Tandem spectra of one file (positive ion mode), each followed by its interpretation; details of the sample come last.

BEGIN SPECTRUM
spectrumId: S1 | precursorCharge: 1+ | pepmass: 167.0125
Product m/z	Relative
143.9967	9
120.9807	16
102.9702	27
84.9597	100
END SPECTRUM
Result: Likely inorganic or metal-containing ion. Confidence 0.80. It comes off at 5.3 min.

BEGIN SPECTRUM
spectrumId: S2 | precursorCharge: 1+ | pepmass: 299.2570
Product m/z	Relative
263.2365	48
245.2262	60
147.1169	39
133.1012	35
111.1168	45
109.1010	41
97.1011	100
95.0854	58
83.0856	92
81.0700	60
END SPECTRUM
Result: Losses from the precursor: 2 H2O to 263.2365, 3 H2O to 245.2262. Fragments: 97.1011 C7H13+, 83.0856 C6H11+. Ion C18H35O3+, likely [M+H]+ of C18H34O3; structure open. Confidence 0.80. It comes off at 5.3 min.
Candidates for C18H34O3 [M+H]+, with the chance of each: FA 18:1+1O, CCCCCCCCC1OC1CCCCCCCC(=O)O: 0.31; 10-Oxooctadecanoic acid, CCCCCCCCC(=O)CCCCCCCCC(=O)O: 0.05; 12-Oxooctadecanoic acid, CCCCCCC(=O)CCCCCCCCCCC(=O)O: 0.04; other: 0.60

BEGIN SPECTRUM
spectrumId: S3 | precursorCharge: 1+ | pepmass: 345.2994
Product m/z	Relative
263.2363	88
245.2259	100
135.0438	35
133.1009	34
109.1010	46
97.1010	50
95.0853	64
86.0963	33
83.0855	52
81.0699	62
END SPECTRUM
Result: Fragments with one fitting formula: 133.1009 C10H13+, 109.1010 C8H13+, 97.1010 C7H13+, 95.0853 C7H11+, 86.0963 C5H12N+, 83.0855 C6H11+, 81.0699 C6H9+. Formula: undetermined. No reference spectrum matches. It comes off at 5.4 min.

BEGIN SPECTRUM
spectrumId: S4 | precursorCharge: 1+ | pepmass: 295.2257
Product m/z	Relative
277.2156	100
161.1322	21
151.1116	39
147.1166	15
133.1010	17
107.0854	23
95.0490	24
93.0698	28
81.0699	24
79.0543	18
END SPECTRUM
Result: Losses from the precursor: H2O to 277.2156. Main product ions: 277.2156 C18H29O2+, 151.1116 C10H15O+, 107.0854 C8H11+, 95.0490 C6H7O+, 93.0698 C7H9+, 81.0699 C6H9+. Tentatively the lipid FA 18:3;O (C18H30O3, [M+H]+). Confidence 0.55. It comes off at 5.4 min.

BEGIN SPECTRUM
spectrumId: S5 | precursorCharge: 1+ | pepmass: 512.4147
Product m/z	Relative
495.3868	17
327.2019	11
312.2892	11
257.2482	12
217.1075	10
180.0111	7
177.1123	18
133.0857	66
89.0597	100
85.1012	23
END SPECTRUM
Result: Tentatively Dodecylheptaglycol, CCCCCCCCCCCCOCCOCCOCCOCCOCCOCCOCCO or a related isomer (C26H54O8, [M+NH4]+). Confidence 0.69. It comes off at 5.4 min.
Candidates for C26H54O8 [M+NH4]+, with the chance of each: Dodecylheptaglycol, CCCCCCCCCCCCOCCOCCOCCOCCOCCOCCOCCO: 0.69; other: 0.31

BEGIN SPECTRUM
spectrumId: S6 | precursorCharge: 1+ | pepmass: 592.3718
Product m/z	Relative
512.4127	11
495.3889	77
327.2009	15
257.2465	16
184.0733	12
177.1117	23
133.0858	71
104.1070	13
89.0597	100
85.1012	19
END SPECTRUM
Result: Tentatively CCCCCCCCCCCCOCCOCCOCCOCCOCCOCCOCCOS(=O)(=O)O or a related isomer (C26H54O11S, [M+NH4]+). Class: Organic sulfuric acids and derivatives. Confidence 0.57. It comes off at 5.4 min.
Candidates for C26H54O11S [M+NH4]+, with the chance of each: CCCCCCCCCCCCOCCOCCOCCOCCOCCOCCOCCOS(=O)(=O)O: 0.57; other: 0.43

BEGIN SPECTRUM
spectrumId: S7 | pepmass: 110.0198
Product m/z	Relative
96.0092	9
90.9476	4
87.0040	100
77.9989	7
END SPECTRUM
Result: Reads as magnesium adduct ion (MgC2H4N3O+). Confidence 0.92. It comes off at 5.4 min.

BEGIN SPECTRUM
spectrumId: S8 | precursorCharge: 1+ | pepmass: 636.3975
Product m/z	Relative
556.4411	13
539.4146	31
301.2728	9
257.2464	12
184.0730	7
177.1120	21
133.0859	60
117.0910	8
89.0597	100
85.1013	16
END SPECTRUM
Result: Losses from the precursor: SO3 to 556.4411. [M+NH4]+ of C28H58O12S; probably CCCCCCCCCCCCOCCOCCOCCOCCOCCOCCOCCOCCOS(=O)(=O)O or a near isomer. Class: Organic sulfuric acids and derivatives. Confidence 0.72. It comes off at 5.5 min.
Candidates for C28H58O12S [M+NH4]+, with the chance of each: CCCCCCCCCCCCOCCOCCOCCOCCOCCOCCOCCOCCOS(=O)(=O)O: 0.72; other: 0.28

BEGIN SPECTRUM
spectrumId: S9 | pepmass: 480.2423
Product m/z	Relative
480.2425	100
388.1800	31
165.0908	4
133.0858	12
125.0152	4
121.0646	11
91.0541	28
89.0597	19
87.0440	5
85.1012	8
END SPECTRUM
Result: Fragments with one fitting formula: 133.0858 C6H13O3+, 121.0646 C8H9O+, 91.0541 C7H7+, 89.0597 C4H9O2+, 87.0440 C4H7O2+, 85.1012 C6H13+. Formula candidates: C21H38NO11+ (score 0.85, explains 89%). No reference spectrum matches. It comes off at 5.5 min.

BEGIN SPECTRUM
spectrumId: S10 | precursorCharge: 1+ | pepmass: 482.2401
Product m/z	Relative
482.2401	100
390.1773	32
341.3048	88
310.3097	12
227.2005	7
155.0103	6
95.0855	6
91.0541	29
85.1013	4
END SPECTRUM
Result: Fragments with one fitting formula: 95.0855 C7H11+, 91.0541 C7H7+. Formula: undetermined. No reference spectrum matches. It comes off at 5.5 min.

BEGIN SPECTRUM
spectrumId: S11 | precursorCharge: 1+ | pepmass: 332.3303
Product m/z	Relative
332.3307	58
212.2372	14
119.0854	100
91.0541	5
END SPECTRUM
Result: [M]+ of C23H42N; probably dodecyl-[(4-ethylphenyl)methyl]-dimethylazanium, CCCCCCCCCCCC[N+](C)(C)Cc1ccc(CC)cc1 or a near isomer. Class: Benzene and substituted derivatives. Confidence 0.72. It comes off at 5.5 min.
Candidates for C23H42N [M]+, with the chance of each: dodecyl-[(4-ethylphenyl)methyl]-dimethylazanium, CCCCCCCCCCCC[N+](C)(C)Cc1ccc(CC)cc1: 0.72; other: 0.28

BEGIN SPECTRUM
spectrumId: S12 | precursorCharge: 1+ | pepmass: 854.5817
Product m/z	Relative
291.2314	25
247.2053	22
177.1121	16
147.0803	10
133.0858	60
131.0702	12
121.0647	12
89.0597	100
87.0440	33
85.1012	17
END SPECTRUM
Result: Tentatively CCCCCCCCCc1ccc(OCCOCCOCCOCCOCCOCCOCCOCCOCCOCCOCCOCCOCCOCCO)cc1 or a related isomer (C43H80O15, [M+NH4]+). Class: Phenol ethers. Confidence 0.52. It comes off at 5.5 min.
Candidates for C43H80O15 [M+NH4]+, with the chance of each: CCCCCCCCCc1ccc(OCCOCCOCCOCCOCCOCCOCCOCCOCCOCCOCCOCCOCCOCCO)cc1: 0.33; CCC(C)CCC(CC)c1ccc(OCCOCCOCCOCCOCCOCCOCCOCCOCCOCCOCCOCCOCCOCCO)cc1: 0.06; CCCCCCC(C)(C)c1ccc(OCCOCCOCCOCCOCCOCCOCCOCCOCCOCCOCCOCCOCCOCCO)cc1: 0.04; other: 0.57

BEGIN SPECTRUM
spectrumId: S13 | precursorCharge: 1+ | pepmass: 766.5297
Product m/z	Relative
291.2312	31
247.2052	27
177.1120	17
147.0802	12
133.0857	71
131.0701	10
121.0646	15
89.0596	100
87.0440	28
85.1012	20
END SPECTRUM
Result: Fragments: 291.2312 C19H31O2+, 133.0857 C6H13O3+, 89.0596 C4H9O2+. Tentatively CCCCCCCCCc1ccc(OCCOCCOCCOCCOCCOCCOCCOCCOCCOCCOCCOCCO)cc1 or a related isomer (C39H72O13, [M+NH4]+). Confidence 0.52. It comes off at 5.5 min.
Candidates for C39H72O13 [M+NH4]+, with the chance of each: CCCCCCCCCc1ccc(OCCOCCOCCOCCOCCOCCOCCOCCOCCOCCOCCOCCO)cc1: 0.33; CCCCCCC(C)(C)c1ccc(OCCOCCOCCOCCOCCOCCOCCOCCOCCOCCOCCOCCO)cc1: 0.04; other: 0.63

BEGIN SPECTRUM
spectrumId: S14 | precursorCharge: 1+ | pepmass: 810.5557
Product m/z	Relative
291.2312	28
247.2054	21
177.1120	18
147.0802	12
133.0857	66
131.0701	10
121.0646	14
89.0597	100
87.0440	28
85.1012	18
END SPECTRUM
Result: Tentatively CCCCCCCCCc1ccc(OCCOCCOCCOCCOCCOCCOCCOCCOCCOCCOCCOCCOCCO)cc1 or a related isomer (C41H76O14, [M+NH4]+). Class: Phenol ethers. Confidence 0.52. It comes off at 5.5 min.
Candidates for C41H76O14 [M+NH4]+, with the chance of each: CCCCCCCCCc1ccc(OCCOCCOCCOCCOCCOCCOCCOCCOCCOCCOCCOCCOCCO)cc1: 0.23; CCCCCCC(C)(C)c1ccc(OCCOCCOCCOCCOCCOCCOCCOCCOCCOCCOCCOCCOCCO)cc1: 0.05; CCC(C)CCC(CC)c1ccc(OCCOCCOCCOCCOCCOCCOCCOCCOCCOCCOCCOCCOCCO)cc1: 0.05; CCCCCC(C)(CC)c1ccc(OCCOCCOCCOCCOCCOCCOCCOCCOCCOCCOCCOCCOCCO)cc1: 0.03; other: 0.64

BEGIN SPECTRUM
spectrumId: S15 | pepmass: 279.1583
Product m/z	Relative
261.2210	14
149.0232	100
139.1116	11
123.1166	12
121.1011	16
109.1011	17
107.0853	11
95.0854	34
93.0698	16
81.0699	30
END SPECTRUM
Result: Tentatively Dibutyl phthalate, CCCCOC(=O)c1ccccc1C(=O)OCCCC or a related isomer (C16H22O4, [M+H]+). Class: Benzene and substituted derivatives. Confidence 0.63. It comes off at 5.5 min.
Candidates for C16H22O4 [M+H]+, with the chance of each: Dibutyl phthalate, CCCCOC(=O)c1ccccc1C(=O)OCCCC: 0.63; Diisobutyl phthalate, CC(C)COC(=O)c1ccccc1C(=O)OCC(C)C: 0.06; other: 0.31

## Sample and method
Source: Homo sapiens
Instrument: Q Exactive
Preparation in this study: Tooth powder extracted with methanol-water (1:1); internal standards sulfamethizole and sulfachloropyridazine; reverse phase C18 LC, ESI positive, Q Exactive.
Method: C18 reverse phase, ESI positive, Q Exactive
Extract: methanol-water (1:1)
Material: tooth powder
Clinical group: no disease reported
Study: phase2 1000 teeth
Keywords: Teeth, Stains
